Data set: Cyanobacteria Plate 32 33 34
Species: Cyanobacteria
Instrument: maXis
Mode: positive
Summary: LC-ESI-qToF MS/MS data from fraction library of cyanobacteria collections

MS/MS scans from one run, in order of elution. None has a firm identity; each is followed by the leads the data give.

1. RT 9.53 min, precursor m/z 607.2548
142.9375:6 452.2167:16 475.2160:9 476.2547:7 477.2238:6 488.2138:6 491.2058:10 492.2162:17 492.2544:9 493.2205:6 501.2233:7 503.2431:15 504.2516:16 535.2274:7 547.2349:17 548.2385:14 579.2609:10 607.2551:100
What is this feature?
Losses from the precursor: CO to 579.2609, C2H4O2 to 547.2349. Formula: undetermined. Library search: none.

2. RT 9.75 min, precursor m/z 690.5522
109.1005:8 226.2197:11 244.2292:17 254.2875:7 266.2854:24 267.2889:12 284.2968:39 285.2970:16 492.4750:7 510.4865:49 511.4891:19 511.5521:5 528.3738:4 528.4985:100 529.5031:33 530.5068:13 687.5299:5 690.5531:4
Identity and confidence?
Losses from the precursor: C6H10O5 to 528.4985, C6H12O6 to 510.4865. Low-mass fragments fit 109.1005 C8H13+. Formula: undetermined. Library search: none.

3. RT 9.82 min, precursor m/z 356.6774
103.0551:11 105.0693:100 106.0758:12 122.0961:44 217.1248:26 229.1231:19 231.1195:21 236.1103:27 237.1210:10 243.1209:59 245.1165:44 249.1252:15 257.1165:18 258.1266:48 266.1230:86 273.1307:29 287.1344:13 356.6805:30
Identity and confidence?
Low-mass fragments fit 122.0961 C8H12N+, 105.0693 C8H9+, 103.0551 C8H7+. Formula: undetermined. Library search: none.

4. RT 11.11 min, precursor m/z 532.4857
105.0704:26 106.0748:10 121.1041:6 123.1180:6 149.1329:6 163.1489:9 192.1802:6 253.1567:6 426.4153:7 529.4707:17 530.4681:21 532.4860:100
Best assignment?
Low-mass fragments fit 163.1489 C12H19+, 149.1329 C11H17+, 105.0704 C8H9+. Formula: undetermined. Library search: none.

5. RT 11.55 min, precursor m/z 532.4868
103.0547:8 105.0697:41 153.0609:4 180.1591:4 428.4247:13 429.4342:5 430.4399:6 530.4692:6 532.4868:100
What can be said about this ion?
Formula candidates: C38H62N+ 0.67; C33H62N3O2+ 0.11. Under C38H62N+: fragments: 430.4399 C30H56N+, 428.4247 C30H54N+, 105.0697 C8H9+, 103.0547 C8H7+. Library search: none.

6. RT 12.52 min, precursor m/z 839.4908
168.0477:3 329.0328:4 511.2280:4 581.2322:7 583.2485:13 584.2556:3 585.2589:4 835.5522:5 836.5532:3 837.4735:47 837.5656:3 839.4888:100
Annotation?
Tentative composition C46H72NaO12+.
